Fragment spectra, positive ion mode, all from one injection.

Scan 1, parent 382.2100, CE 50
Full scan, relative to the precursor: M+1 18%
* 62.9854:607
* 70.0650:734 (C4H8N+)
* 101.9893:648
* 110.0718:999 (C5H8N3+)
* 144.8624:684
* 166.0862:690 (C9H12NO2+)
Annotation: [M+K]+ of C17H33N3O4; a weak lead is Leu-Ile-Val, CCC(C)C(NC(=O)C(N)CC(C)C)C(=O)NC(C(=O)O)C(C)C or something close to it. This ion alone may not settle the call. Estimated probability 0.51. It comes off at 55 s.

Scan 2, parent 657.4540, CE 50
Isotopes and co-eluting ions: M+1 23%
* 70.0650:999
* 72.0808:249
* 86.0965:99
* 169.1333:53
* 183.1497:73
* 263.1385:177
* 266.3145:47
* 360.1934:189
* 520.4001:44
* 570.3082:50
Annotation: By mass alone: 169.1333 C9H17N2O+, 86.0965 C5H12N+, 72.0808 C4H10N+, 70.0650 C4H8N+. Formula candidates: C32H61N6O8+ 0.36. It comes off at 55 s.

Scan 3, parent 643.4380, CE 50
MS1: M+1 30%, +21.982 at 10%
* 70.0650:999 (C4H8N+)
* 72.0808:144 (C4H10N+)
* 86.0966:131 (C5H12N+)
* 91.0094:124
* 152.1119:107
Annotation: Best ion formula, uncertain: C31H59N6O8+. Estimated probability 0.54. It comes off at 55 s.

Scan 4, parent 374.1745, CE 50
* 56.0494:71 (C3H6N+)
* 69.0697:63 (C5H9+)
* 70.0650:46 (C4H8N+)
* 84.0444:260 (C4H6NO+)
* 84.0807:67 (C5H10N+)
* 86.0963:999 (C5H12N+)
* 102.0550:83 (C4H8NO2+)
* 104.0529:89 (C4H10NS+)
* 129.0654:35
* 132.1022:62 (C6H14NO2+)
* 133.0317:56 (C5H9O2S+)
* 150.0583:74 (C5H12NO2S+)
* 197.1287:114 (C10H17N2O2+)
* 215.1390:130 (C10H19N2O3+)
Annotation: [M+H-H2O]+ of C16H29N3O6S; a weak lead is Glu-Ile-Met, CCC(C)C(NC(=O)C(N)CCC(=O)O)C(=O)NC(CCSC)C(=O)O or something close to it. Estimated probability 0.50. The spectrum may be mixed. It comes off at 55 s.
Ranked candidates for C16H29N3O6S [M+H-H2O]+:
  Glu-Ile-Met, CCC(C)C(NC(=O)C(N)CCC(=O)O)C(=O)NC(CCSC)C(=O)O (0.12)
  something else (0.88)

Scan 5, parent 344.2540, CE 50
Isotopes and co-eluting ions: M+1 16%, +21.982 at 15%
* 69.0698:73 (C5H9+)
* 70.0650:47 (C4H8N+)
* 72.0806:113 (C4H10N+)
* 86.0963:999 (C5H12N+)
* 185.1658:38
* 199.1805:99 (C11H23N2O+)
Annotation: [M+H]+ of C17H33N3O4; a weak lead is Leu-Ile-Val, CCC(C)C(NC(=O)C(N)CC(C)C)C(=O)NC(C(=O)O)C(C)C or something close to it. Estimated probability 0.52. It comes off at 55 s.
Ranked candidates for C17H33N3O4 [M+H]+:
  Ile-Ile-Val, CCC(C)C(N)C(=O)NC(C(=O)NC(C(=O)O)C(C)C)C(C)CC (0.18)
  Leu-Ile-Val, CCC(C)C(NC(=O)C(N)CC(C)C)C(=O)NC(C(=O)O)C(C)C (0.07)
  Ile-Leu-Val, CCC(C)C(N)C(=O)NC(CC(C)C)C(=O)NC(C(=O)O)C(C)C (0.07)
  Leu-Leu-Val, CC(C)CC(N)C(=O)NC(CC(C)C)C(=O)NC(C(=O)O)C(C)C (0.05)
  something else (0.63)

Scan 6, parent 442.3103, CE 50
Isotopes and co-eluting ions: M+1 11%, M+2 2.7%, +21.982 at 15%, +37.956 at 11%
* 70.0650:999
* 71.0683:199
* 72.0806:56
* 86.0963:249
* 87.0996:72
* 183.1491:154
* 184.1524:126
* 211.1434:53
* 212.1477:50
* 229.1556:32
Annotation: C22H41N4O5+; most likely C22H40N4O5 as [M+H]+. No structure assigned. What was isolated is the M+1 isotope of that ion. Estimated probability 0.92. It comes off at 56 s.

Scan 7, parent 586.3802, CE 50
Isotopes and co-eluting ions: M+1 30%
* 70.0651:597 (C4H8N+)
* 84.0805:197 (C5H10N+)
* 86.0962:999 (C5H12N+)
* 131.8955:141
* 247.0855:170 (C16H11N2O+)
Annotation: Best ion formula, uncertain: C28H52N5O8+. The call may need more than this one scan. Estimated probability 0.80. It comes off at 56 s.

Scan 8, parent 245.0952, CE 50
* 69.0698:55 (C5H9+)
* 70.0650:155 (C4H8N+)
* 86.0963:999 (C5H12N+)
* 120.0806:108 (C8H10N+)
* 125.0708:35
* 154.0738:42
* 181.0969:57 (C9H13N2O2+ (CH4OS lost))
Annotation: C10H17N2O3S+; most likely C10H16N2O3S as [M+H]+. No structure assigned. Class: Carboxylic acids and derivatives. Estimated probability 0.75. The spectrum may be mixed. It comes off at 56 s.
Ranked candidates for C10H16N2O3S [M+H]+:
  Cyclo(L-Pro-OMet), C[S+]([O-])CCC1NC(=O)C2CCCN2C1=O (0.15)
  something else (0.85)

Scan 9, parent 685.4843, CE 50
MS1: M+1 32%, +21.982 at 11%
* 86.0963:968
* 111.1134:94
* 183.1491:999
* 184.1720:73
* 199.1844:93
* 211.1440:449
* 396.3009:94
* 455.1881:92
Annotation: By mass alone: 86.0963 C5H12N+. Formula candidates: C33H69N2O12+ 0.19. It comes off at 56 s.

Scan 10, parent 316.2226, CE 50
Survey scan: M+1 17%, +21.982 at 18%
* 55.0542:74 (C4H7+)
* 72.0806:999 (C4H10N+)
* 86.0963:70 (C5H12N+)
* 171.1490:170 (C9H19N2O+)
Annotation: Likely CC(C)C(N)C(=O)NC(C(=O)NC(C(=O)O)C(C)C)C(C)C or a close isomer (C15H29N3O4, [M+H]+). Estimated probability 0.77. It comes off at 57 s.
Ranked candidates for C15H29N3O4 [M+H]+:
  CC(C)C(N)C(=O)NC(C(=O)NC(C(=O)O)C(C)C)C(C)C (0.77)
  something else (0.23)

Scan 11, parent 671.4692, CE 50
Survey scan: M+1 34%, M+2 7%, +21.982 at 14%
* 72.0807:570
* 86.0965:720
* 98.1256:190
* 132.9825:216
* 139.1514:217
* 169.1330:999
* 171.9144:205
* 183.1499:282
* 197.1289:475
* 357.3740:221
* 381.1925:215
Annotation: By mass alone: 169.1330 C9H17N2O+, 86.0965 C5H12N+, 72.0807 C4H10N+. It comes off at 57 s.

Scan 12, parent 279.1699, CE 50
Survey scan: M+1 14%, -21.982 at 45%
* 70.0649:78 (C4H8N+)
* 86.0963:410 (C5H12N+)
* 103.0540:79 (C8H7+)
* 120.0806:999 (C8H10N+)
Annotation: [M+H]+ of C15H22N2O3; a weak lead is H-Phe-Leu-OH, CC(C)CC(NC(=O)C(N)Cc1ccccc1)C(=O)O or something close to it. Estimated probability 0.54. It comes off at 57 s.

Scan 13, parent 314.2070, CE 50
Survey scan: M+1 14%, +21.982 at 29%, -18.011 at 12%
* 70.0650:999 (C4H8N+)
* 72.0807:124 (C4H10N+)
* 169.1333:178 (C9H17N2O+)
Annotation: [M+H]+ of C15H27N3O4; a weak lead is Pro-Val-Val, CC(C)C(NC(=O)C(NC(=O)C1CCCN1)C(C)C)C(=O)O or something close to it. Estimated probability 0.67. It comes off at 59 s.
Ranked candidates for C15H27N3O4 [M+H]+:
  Pro-Val-Val, CC(C)C(NC(=O)C(NC(=O)C1CCCN1)C(C)C)C(=O)O (0.67)
  something else (0.33)

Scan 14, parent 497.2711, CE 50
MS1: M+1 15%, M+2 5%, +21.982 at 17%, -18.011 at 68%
* 70.0650:999 (C4H8N+)
* 72.0807:76 (C4H10N+)
* 127.0864:420 (C6H11N2O+)
* 155.0813:300 (C7H11N2O2+)
* 187.1076:141 (C8H15N2O3+)
* 236.1406:49
* 244.1296:67 (C10H18N3O4+)
Annotation: [M+H]+ of C22H36N6O7; a weak lead is CC(NC(=O)C1CCCN1C(=O)CNC(=O)C(NC(=O)C1CCCN1C(=O)CN)C(C)C)C(=O)O or something close to it. Estimated probability 0.53. It comes off at 59 s.
Ranked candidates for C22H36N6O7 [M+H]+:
  CC(NC(=O)C1CCCN1C(=O)CNC(=O)C(NC(=O)C1CCCN1C(=O)CN)C(C)C)C(=O)O (0.41)
  something else (0.59)

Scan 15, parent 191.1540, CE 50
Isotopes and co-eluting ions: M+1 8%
* 80.8971:8
* 149.1071:45 (C9H13N2+ (C3H6 lost))
* 150.1142:13 (C9H14N2+•)
* 165.7963:8
* 191.1541:999 (precursor)
Annotation: C12H19N2+; most likely C12H18N2 as [M+H]+. No structure assigned. Estimated probability 0.80. It comes off at 59 s.

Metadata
Source: Escherichia coli
Mass spectrometer: Thermo Orbitrap Exploris 240
Material: culture supernatant
Treatment: untreated growth control
Time: 2 h
Strain: clinical isolate
This injection: sample source: E coli bacteria medium supernatant
Title: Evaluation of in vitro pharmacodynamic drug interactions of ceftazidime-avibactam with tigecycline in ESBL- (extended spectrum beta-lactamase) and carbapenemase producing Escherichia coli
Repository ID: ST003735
